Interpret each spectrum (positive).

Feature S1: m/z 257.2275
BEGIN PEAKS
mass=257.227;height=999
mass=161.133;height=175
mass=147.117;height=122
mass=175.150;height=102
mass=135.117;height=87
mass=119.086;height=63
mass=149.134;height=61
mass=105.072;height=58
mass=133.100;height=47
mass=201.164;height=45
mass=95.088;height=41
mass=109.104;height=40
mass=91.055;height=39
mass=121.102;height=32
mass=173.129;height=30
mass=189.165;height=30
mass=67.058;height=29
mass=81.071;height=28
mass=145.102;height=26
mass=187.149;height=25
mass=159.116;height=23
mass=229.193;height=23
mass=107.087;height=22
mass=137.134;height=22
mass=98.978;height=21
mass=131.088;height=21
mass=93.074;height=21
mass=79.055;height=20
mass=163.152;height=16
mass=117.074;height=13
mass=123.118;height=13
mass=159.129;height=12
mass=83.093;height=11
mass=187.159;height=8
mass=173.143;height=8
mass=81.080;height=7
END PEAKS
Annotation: Small ions: 161.133 C12H17+, 159.116 C12H15+, 147.117 C11H15+, 145.102 C11H13+, 135.117 C10H15+, 123.118 C9H15+, 119.086 C9H11+, 107.087 C8H11+. RT = 642 s

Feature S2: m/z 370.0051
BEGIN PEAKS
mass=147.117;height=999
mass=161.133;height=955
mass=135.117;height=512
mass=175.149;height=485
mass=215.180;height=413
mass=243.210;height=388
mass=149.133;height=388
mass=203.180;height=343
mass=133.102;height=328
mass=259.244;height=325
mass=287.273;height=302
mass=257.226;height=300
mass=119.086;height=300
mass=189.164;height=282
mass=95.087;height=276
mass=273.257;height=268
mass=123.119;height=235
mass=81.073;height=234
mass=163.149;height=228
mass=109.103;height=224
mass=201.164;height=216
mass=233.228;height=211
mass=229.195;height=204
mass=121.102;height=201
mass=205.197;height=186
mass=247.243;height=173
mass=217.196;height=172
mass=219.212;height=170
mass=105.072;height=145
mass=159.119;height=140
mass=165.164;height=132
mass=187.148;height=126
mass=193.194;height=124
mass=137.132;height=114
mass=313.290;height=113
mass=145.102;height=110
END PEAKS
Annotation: Small ions: 165.164 C12H21+, 161.133 C12H17+, 149.133 C11H17+, 147.117 C11H15+, 145.102 C11H13+, 137.132 C10H17+, 135.117 C10H15+, 121.102 C9H13+, 119.086 C9H11+. RT = 642 s

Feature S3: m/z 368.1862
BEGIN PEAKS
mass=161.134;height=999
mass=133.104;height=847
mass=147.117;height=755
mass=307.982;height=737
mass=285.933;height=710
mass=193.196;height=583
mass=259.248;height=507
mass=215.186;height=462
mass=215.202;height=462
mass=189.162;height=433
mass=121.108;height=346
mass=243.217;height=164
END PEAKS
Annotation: Best ion formula, uncertain: C22H26NO4+. A better scan would help confirm this. Much of the strong signal is not assigned to this ion. RT = 644 s

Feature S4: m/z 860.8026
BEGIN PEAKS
mass=587.537;height=999
mass=579.535;height=890 [C37H71O4+]
mass=563.538;height=865 [C37H71O3+]
mass=551.500;height=649
mass=561.522;height=582 [C37H69O3+]
mass=843.777;height=315 [C55H103O5+ (NH3 lost)]
mass=589.552;height=204
mass=601.539;height=193
mass=565.561;height=127
mass=575.496;height=126
mass=601.512;height=124
mass=843.806;height=95
mass=573.485;height=71
mass=589.567;height=58
mass=537.534;height=55
mass=577.600;height=50
mass=578.626;height=43 [C39H80NO+]
mass=563.498;height=42
mass=57.080;height=27
mass=843.751;height=17
mass=603.537;height=15
mass=578.612;height=14
mass=577.517;height=14
mass=137.131;height=14
END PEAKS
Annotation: The ion is C55H106NO5+. A better scan would help confirm this. (p = 0.97). RT = 647 s

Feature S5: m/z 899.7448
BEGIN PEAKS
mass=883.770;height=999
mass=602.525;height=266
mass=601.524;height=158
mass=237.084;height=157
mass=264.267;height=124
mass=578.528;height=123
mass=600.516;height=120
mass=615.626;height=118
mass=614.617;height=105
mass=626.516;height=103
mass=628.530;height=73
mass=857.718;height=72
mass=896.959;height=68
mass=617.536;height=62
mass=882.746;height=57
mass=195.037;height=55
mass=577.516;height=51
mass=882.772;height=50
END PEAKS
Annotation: The ion is C55H104KO6+. This ion alone may not settle the call. RT = 650 s

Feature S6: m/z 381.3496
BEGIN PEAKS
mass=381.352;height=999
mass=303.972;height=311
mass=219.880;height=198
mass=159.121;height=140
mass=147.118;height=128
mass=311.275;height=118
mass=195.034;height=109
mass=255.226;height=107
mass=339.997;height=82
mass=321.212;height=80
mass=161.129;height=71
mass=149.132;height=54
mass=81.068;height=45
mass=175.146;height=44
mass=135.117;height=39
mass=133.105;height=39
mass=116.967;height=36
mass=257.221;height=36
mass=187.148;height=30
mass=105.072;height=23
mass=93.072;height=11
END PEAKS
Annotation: Small ions: 149.132 C11H17+, 135.117 C10H15+. RT = 651 s

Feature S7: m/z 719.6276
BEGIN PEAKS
mass=719.632;height=999 [C49H83O3+ (precursor)]
mass=369.351;height=499 [C27H45+]
mass=161.132;height=38
mass=149.134;height=34
mass=243.214;height=28
mass=257.232;height=27
mass=215.183;height=23
mass=287.274;height=20 [C21H35+]
mass=165.161;height=20
mass=659.622;height=14
mass=658.627;height=14
mass=219.218;height=14
mass=135.116;height=13
mass=717.367;height=10
mass=673.580;height=10
mass=233.225;height=9
mass=175.152;height=7
mass=351.287;height=7
mass=147.114;height=7
mass=229.189;height=6
mass=189.166;height=5
END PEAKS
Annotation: Tentatively CCCCCc1oc(CCCCCCCCCCC(=O)OC2CCC3(C)C(=CCC4C3CCC3(C)C(C(C)CCCC(C)C)CCC43)C2)c(C)c1C or a related isomer (C49H82O3, [M+H]+). A better scan would help confirm this. (p = 0.51). RT = 654 s.
Ranked candidates for C49H82O3 [M+H]+: CCCCCc1oc(CCCCCCCCCCC(=O)OC2CCC3(C)C(=CCC4C3CCC3(C)C(C(C)CCCC(C)C)CCC43)C2)c(C)c1C, p=15%; CCCc1oc(CCCCCCCCCCCCC(=O)OC2CCC3(C)C(=CCC4C3CCC3(C)C(C(C)CCCC(C)C)CCC43)C2)c(C)c1C, p=11%; not listed, p=74%

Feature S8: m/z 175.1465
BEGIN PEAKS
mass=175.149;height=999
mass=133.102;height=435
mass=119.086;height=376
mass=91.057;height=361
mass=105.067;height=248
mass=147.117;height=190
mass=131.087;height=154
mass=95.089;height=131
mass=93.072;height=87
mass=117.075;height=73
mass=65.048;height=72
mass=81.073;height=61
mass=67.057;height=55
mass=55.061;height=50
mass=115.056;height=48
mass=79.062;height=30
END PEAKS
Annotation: Not annotated. RT = 657 s

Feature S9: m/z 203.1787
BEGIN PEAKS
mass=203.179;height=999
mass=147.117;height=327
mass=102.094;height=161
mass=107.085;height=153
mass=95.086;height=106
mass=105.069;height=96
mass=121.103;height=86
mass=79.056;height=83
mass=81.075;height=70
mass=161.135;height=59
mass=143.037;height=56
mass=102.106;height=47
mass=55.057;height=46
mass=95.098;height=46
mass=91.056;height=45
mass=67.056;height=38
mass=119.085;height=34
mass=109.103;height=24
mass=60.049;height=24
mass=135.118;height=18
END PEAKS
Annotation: The ion is C15H23+. A better scan would help confirm this. RT = 657 s

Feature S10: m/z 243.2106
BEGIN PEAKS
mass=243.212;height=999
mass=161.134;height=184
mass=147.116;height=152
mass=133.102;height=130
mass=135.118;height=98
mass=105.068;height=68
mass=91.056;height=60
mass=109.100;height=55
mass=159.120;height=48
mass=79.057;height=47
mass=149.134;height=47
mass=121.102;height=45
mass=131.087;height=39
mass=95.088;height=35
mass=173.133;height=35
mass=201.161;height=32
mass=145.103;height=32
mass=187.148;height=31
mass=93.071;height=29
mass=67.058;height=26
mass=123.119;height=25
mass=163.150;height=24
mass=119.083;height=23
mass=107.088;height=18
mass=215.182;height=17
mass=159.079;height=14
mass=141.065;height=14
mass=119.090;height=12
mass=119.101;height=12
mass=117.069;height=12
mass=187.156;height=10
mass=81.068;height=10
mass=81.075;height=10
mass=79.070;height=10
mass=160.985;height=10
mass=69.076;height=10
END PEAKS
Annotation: Best ion formula, uncertain: C18H27+. Possibly formed in the source. RT = 657 s

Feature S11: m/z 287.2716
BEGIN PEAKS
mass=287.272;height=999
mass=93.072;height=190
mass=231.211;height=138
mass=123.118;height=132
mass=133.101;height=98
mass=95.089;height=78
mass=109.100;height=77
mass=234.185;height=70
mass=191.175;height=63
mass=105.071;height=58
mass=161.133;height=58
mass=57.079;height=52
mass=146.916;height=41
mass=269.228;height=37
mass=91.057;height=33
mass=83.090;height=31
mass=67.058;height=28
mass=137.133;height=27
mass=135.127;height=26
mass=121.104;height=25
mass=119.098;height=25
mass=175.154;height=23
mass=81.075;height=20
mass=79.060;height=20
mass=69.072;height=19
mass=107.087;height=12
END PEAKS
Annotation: Best ion formula, uncertain: C21H35+. RT = 657 s

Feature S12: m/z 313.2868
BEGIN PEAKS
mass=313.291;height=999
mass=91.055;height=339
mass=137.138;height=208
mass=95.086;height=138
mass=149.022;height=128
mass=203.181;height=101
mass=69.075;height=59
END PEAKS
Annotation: Small ions: 95.086 C7H11+, 91.055 C7H7+. Often a marker: 91.055 (benzyl or tropylium); isomers are possible. RT = 657 s

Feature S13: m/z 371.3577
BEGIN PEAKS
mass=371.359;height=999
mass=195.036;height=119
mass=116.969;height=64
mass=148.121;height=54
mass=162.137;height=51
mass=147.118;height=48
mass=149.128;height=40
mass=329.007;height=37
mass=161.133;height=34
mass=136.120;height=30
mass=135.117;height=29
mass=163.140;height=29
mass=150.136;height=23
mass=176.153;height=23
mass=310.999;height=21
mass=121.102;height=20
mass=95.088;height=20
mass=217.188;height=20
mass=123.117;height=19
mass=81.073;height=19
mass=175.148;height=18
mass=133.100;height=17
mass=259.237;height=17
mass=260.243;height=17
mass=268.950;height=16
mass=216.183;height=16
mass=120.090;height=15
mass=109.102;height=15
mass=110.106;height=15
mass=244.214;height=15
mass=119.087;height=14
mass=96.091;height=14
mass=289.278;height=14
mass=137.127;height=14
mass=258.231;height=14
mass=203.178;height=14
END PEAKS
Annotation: Small ions: 161.133 C12H17+, 149.128 C6H17N2O2+, 147.118 C11H15+, 135.117 C10H15+, 123.117 C9H15+, 109.102 C8H13+. RT = 658 s

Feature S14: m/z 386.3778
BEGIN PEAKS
mass=369.351;height=999 [C27H45+ (NH3 lost)]
mass=386.378;height=199 [C27H48N+ (precursor)]
mass=161.130;height=106
mass=257.224;height=100
mass=147.117;height=94 [C11H15+]
mass=135.116;height=93
mass=217.196;height=60 [C16H25+ (C11H23N lost)]
mass=243.217;height=59
mass=149.137;height=53
mass=247.246;height=51
mass=259.261;height=35
mass=245.221;height=34
mass=81.071;height=29
mass=175.160;height=29
mass=137.130;height=25
mass=233.233;height=25
mass=95.087;height=24
mass=67.058;height=22
mass=177.163;height=22
mass=345.196;height=20
mass=123.112;height=18
mass=123.125;height=18
mass=109.102;height=17
mass=105.075;height=17
mass=93.085;height=16
mass=201.162;height=15
mass=201.186;height=15
mass=133.103;height=12
mass=105.068;height=11
END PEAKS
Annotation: Best ion formula, uncertain: C27H48N+. This ion alone may not settle the call. (p = 0.89). RT = 658 s

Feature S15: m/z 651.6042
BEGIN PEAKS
mass=651.606;height=999 [C45H79O2+ (precursor)]
mass=363.324;height=270 [C24H43O2+]
mass=369.350;height=259 [C27H45+]
mass=375.330;height=68
mass=349.318;height=43
mass=81.073;height=38
mass=95.086;height=31 [C7H11+]
mass=649.576;height=30
mass=149.135;height=24
mass=193.192;height=22
mass=203.180;height=20 [C15H23+]
mass=233.227;height=18 [C17H29+]
mass=429.381;height=16
mass=263.224;height=13
mass=133.103;height=9
mass=301.287;height=7
END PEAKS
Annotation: Tentatively the lipid CE 18:1 (C45H78O2, [M+H]+). A better scan would help confirm this. (p = 0.50). RT = 658 s

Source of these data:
Organism or sample type: Homo sapiens
This injection: method: QTOF positive mode; material: plasma
Data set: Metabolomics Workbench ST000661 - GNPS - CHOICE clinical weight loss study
